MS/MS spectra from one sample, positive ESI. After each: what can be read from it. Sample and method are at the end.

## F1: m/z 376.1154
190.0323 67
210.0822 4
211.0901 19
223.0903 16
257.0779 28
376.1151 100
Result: Peaks explained: 257.0779 C11H17N2OS2+, 223.0903 C11H15N2OS+, 211.0901 C10H15N2OS+, 190.0323 C10H8NOS+. C18H22N3O2S2+; most likely C18H21N3O2S2 as [M+H]+. No structure assigned. Retention 7.8 min.

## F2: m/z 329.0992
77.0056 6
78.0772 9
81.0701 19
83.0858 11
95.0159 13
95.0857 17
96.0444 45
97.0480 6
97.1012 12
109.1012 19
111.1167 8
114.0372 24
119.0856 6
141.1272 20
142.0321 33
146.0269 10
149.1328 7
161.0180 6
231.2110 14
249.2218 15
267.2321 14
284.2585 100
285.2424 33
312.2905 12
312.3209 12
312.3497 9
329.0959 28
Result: By mass alone: 119.0856 C9H11+, 111.1167 C8H15+, 109.1012 C8H13+, 97.1012 C7H13+, 95.0857 C7H11+, 83.0858 C6H11+, 81.0701 C6H9+. No formula scored well. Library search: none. Retention 7.8 min.

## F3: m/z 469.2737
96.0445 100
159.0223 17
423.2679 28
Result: Neutral losses: CH2O2 to 423.2679. Main product ions: 423.2679 C23H39N2O3S+, 96.0445 C5H6NO+. Tentative composition C24H41N2O5S+. Retention 8.1 min.

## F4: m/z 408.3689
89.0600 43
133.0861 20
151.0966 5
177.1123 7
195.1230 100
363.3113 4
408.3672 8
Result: Assigned ions: 363.3113 C20H43O5+, 195.1230 C8H19O5+, 151.0966 C6H15O4+. C22H50NO5+; most likely C22H46O5 as [M+NH4]+. No structure assigned. Likely class: Organooxygen compounds. Retention 8.2 min.
Structure candidates for C22H46O5 [M+NH4]+, most likely first: 2-[2-[2-(2-tetradecoxyethoxy)ethoxy]ethoxy]ethanol, CCCCCCCCCCCCCCOCCOCCOCCOCCO, p=0.30; CCCCCCCCCCCCC(C)OCCOCCOCCOCCO (in silico), p=0.03; other, p=0.67

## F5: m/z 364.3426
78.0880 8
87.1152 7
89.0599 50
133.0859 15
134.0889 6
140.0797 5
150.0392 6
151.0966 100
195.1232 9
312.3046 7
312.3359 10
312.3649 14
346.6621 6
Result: Tentative composition C20H46NO4+. This spectrum alone may not be enough to confirm it. Retention 8.2 min.
Structure candidates for C20H42O4 [M+NH4]+, most likely first: 2-[2-(2-tetradecoxyethoxy)ethoxy]ethanol, CCCCCCCCCCCCCCOCCOCCOCCO, p=0.26; other, p=0.74

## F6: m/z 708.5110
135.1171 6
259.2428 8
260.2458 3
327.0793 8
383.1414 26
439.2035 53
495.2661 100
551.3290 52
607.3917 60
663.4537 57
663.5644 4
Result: Neutral losses: C2H7N to 663.4537. By mass alone: 135.1171 C10H15+. No formula scored well. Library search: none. Retention 7.8 min.

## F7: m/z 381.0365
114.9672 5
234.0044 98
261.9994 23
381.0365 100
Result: Fragments: 261.9994 C12H8NO2S2+, 234.0044 C11H8NOS2+, 114.9672 C4H3S2+. Tentative composition C19H13N2O3S2+. Retention 8.1 min.

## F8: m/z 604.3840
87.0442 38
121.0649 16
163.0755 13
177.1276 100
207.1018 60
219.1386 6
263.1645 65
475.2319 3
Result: Peaks explained: 263.1645 C16H23O3+, 207.1018 C12H15O3+, 177.1276 C12H17O+, 163.0755 C10H11O2+, 121.0649 C8H9O+, 87.0442 C4H7O2+. [M+NH4]+ of C34H50O8, probably Cc1cc(CCC(=O)OCCOCCOCCOC(=O)CCc2cc(C)c(O)c(C(C)(C)C)c2)cc(C(C)(C)C)c1O. Likely class: Benzene and substituted derivatives. Retention 8.1 min.
Structure candidates for C34H50O8 [M+NH4]+, most likely first: Cc1cc(CCC(=O)OCCOCCOCCOC(=O)CCc2cc(C)c(O)c(C(C)(C)C)c2)cc(C(C)(C)C)c1O, p=0.85; other, p=0.15

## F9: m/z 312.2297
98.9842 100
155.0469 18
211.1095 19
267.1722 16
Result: Neutral losses: C2H7N to 267.1722. C14H35NO4P+; most likely C14H31O4P as [M+NH4]+. No structure assigned. Likely class: Organic phosphoric acids and derivatives. Retention 7.9 min.
Structure candidates for C14H31O4P [M+NH4]+, most likely first: dibutyl hexyl phosphate, CCCCCCOP(=O)(OCCCC)OCCCC, p=0.11; butyl ethyl octyl phosphate, CCCCCCCCOP(=O)(OCC)OCCCC, p=0.04; other, p=0.85

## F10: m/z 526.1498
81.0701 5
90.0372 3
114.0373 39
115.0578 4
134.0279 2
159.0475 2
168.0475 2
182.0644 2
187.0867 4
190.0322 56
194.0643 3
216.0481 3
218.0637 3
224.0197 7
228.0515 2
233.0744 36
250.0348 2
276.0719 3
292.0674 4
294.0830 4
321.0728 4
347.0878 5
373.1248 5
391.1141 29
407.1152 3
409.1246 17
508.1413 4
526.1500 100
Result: Fragment formulas: 391.1141 C19H23N2O3S2+, 233.0744 C12H13N2OS+, 190.0322 C10H8NOS+, 114.0373 C5H8NS+. C23H32N3O5S3+; most likely C23H31N3O5S3 as [M+H]+. No structure assigned. Likely class: Carboxylic acids and derivatives. Retention 7.9 min.

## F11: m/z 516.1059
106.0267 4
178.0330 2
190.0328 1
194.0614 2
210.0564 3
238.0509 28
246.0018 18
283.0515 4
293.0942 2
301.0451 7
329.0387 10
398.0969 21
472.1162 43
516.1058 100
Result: Neutral losses: CO2 to 472.1162. C22H27N3NaO4S3+; most likely C22H27N3O4S3 as [M+Na]+. No structure assigned. This ion alone may not settle the call. Retention 7.8 min.

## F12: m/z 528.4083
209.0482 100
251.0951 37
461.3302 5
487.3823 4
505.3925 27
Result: Tentative formulas, best first: C30H58NO4S+ (73% of fragment height). If right, neutral C30H57NO4S, [M+H]+. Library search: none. Retention 8.2 min.

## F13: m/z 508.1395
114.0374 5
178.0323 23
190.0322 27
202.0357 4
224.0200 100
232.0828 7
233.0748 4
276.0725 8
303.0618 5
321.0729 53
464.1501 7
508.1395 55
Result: C23H30N3O4S3+; most likely C23H29N3O4S3 as [M+H]+. No structure assigned. Likely class: Carboxylic acids and derivatives. Retention 8.0 min.

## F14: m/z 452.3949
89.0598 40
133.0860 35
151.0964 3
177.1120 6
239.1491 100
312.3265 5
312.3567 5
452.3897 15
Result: [M+NH4]+ of C24H50O6; probably CCCCCCCCCCCCCCOCCOCCOCCOCCOCCO or a near isomer. Likely class: Organooxygen compounds. Retention 8.2 min.
Structure candidates for C24H50O6 [M+NH4]+, most likely first: CCCCCCCCCCCCCCOCCOCCOCCOCCOCCO, p=0.73; other, p=0.27

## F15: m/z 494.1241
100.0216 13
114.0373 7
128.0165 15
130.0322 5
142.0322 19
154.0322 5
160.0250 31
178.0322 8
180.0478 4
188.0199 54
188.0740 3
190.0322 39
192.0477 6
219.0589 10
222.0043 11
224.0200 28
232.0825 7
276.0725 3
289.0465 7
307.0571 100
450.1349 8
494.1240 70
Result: C22H28N3O4S3+; most likely C22H27N3O4S3 as [M+H]+. No structure assigned. Retention 7.8 min.
Structure candidates for C22H27N3O4S3 [M+H]+, most likely first: CC1(C(=O)O)CSC(C(C)(C)C(O)C2CSC(C3CSC(c4ccccc4C=O)=N3)N2)=N1 (in silico), p=0.07; CN1C(C(=O)C(C)(C)C2=NC(C)(C(=O)O)CS2)CSC1C1CSC(c2ccccc2O)=N1 (in silico), p=0.03; other, p=0.90

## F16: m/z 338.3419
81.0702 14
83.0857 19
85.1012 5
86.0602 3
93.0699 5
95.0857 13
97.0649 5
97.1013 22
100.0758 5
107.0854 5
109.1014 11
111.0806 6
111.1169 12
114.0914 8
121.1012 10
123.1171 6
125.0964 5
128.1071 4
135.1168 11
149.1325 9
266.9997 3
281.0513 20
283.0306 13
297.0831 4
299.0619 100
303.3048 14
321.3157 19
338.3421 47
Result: Neutral losses: NH3 to 321.3157, H2O + NH3 to 303.3048. By mass alone: 135.1168 C10H15+, 121.1012 C9H13+, 111.1169 C8H15+, 109.1014 C8H13+, 97.1013 C7H13+, 95.0857 C7H11+, 83.0857 C6H11+, 81.0702 C6H9+. No formula scored well. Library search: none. Retention 8.0 min.

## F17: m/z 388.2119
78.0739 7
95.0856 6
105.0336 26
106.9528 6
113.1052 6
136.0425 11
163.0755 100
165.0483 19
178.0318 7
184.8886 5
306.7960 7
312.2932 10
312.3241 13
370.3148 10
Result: Main product ions: 163.0755 C10H11O2+, 105.0336 C7H5O+, 95.0856 C7H11+. Tentative composition C22H30NO5+. Retention 7.9 min.

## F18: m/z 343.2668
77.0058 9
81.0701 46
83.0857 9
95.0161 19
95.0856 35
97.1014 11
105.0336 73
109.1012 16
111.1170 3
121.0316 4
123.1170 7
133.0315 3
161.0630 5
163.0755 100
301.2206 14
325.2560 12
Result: Neutral losses: H2O to 325.2560, C3H6 to 301.2206. Tentative formulas, best first: C20H39O2S+ (95% of fragment height). If C20H39O2S+: main product ions: 95.0856 C7H11+, 95.0161 C2H7O2S+, 81.0701 C6H9+. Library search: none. Retention 8.0 min.

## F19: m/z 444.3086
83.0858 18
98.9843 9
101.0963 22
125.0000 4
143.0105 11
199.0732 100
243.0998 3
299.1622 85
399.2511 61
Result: Neutral losses: C2H7N to 399.2511. C20H47NO7P+; most likely C20H43O7P as [M+NH4]+. No structure assigned. Retention 7.9 min.
Structure candidates for C20H43O7P [M+NH4]+, most likely first: CCCCCCOCCOP(=O)(OCCOCCCC)OCCOCCCC (in silico), p=0.10; other, p=0.90

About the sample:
Species: Escherichia coli
MS platform: Q Exactive
Method: chelomics
Material: culture extract
Strain: Nissle
Treatment: domoic acid
Title: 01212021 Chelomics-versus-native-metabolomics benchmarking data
Keywords: siderophore, benchmarking, metal-binding, domoic acid
